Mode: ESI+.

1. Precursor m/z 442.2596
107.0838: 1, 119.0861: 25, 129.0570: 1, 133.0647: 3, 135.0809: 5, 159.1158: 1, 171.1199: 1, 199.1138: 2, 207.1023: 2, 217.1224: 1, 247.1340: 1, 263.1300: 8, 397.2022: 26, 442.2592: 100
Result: Best ion formula, uncertain: C26H36NO5+. RT = 53 s.
Assigned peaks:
  442.2592 precursor
  397.2022 C24H29O5+ (C2H7N lost)
  263.1300 C15H19O4+
  207.1023 C12H15O3+
  135.0809 C9H11O+
  133.0647 C9H9O+
  119.0861 C9H11+

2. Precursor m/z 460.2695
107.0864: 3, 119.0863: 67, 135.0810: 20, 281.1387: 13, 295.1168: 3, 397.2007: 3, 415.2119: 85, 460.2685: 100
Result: Best ion formula, uncertain: C26H38NO6+. RT = 32 s.
Assigned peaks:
  460.2685 precursor
  415.2119 C24H31O6+ (C2H7N lost)
  281.1387 C15H21O5+
  135.0810 C9H11O+
  119.0863 C9H11+

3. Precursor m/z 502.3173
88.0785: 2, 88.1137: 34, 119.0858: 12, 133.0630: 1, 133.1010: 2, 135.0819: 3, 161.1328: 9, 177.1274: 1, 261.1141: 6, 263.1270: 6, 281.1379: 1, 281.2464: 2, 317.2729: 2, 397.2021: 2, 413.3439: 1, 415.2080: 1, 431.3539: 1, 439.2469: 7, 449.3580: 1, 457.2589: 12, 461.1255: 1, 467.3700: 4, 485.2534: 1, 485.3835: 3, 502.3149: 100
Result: Fragments with one fitting formula: 161.1328 C12H17+, 135.0819 C9H11O+, 119.0858 C9H11+. RT = 54 s

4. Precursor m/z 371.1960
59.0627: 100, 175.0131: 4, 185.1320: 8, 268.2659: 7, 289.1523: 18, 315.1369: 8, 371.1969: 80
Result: Composition C21H27N2O4+; not identified further. Another ion of the same compound would help confirm this. Some main peaks are unassigned, so the spectrum may be mixed. RT = 61 s

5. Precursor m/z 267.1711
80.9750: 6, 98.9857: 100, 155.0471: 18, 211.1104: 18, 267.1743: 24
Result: Composition C12H28O4P+; not identified further. This scan alone may not settle the call. RT = 70 s

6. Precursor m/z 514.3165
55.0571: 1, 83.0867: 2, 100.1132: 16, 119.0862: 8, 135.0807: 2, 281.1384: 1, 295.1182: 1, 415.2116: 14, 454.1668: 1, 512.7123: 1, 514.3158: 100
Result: Ranked ion formulas (unconfirmed): C30H44NO6+ 0.56. Under C30H44NO6+: peaks explained: 415.2116 C24H31O6+, 295.1182 C15H19O6+, 281.1384 C15H21O5+, 135.0807 C9H11O+, 119.0862 C9H11+, 100.1132 C6H14N+, 83.0867 C6H11+. RT = 33 s

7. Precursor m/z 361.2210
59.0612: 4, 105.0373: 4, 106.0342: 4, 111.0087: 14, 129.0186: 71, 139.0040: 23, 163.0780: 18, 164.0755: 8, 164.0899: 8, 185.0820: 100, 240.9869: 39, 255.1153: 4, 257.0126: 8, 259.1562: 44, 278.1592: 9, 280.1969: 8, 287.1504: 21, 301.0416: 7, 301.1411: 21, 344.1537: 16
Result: [M+H]+ of C18H32O7; best candidate, uncertain: Tributyl citrate, CCCCOC(=O)CC(O)(CC(=O)OCCCC)C(=O)OCCCC. Likely class: Carboxylic acids and derivatives. This scan alone may not settle the call. RT = 71 s.
Assigned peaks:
  287.1504 C14H23O6+ (C4H10O lost)
  259.1562 C13H23O5+
  185.0820 C9H13O4+
  129.0186 C5H5O4+
  111.0087 C5H3O3+
Ranked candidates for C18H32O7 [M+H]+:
  Tributyl citrate, CCCCOC(=O)CC(O)(CC(=O)OCCCC)C(=O)OCCCC 0.57
  tris(2-methylpropyl) 2-hydroxypropane-1,2,3-tricarboxylate, CC(C)COC(=O)CC(O)(CC(=O)OCC(C)C)C(=O)OCC(C)C 0.07
  dibutyl 2-(1-butylperoxyethenyl)-2-hydroxybutanedioate, C=C(OOCCCC)C(O)(CC(=O)OCCCC)C(=O)OCCCC 0.07
  CCCCOC(=O)CC(O)(CC(=O)OCC(C)C)C(=O)OCC(C)C 0.06
  not listed 0.23

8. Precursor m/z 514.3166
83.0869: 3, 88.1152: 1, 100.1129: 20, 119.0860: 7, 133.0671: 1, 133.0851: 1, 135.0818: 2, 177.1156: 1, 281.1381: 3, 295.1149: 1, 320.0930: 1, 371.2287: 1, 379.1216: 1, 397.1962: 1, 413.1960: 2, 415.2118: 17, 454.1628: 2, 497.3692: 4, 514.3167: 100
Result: Best ion formula, uncertain: C30H44NO6+. This scan alone may not settle the call. RT = 54 s.
Assigned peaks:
  514.3167 precursor
  415.2118 C24H31O6+ (C6H13N lost)
  413.1960 C24H29O6+
  281.1381 C15H21O5+
  135.0818 C9H11O+
  119.0860 C9H11+
  100.1129 C6H14N+

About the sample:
Organism: Homo sapiens
Study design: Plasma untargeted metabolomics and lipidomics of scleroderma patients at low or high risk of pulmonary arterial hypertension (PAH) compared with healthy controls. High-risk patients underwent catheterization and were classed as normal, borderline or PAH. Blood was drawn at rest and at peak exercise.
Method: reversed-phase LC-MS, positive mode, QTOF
Material: plasma
Clinical group: scleroderma with PAH
Treatment: peak exercise
Data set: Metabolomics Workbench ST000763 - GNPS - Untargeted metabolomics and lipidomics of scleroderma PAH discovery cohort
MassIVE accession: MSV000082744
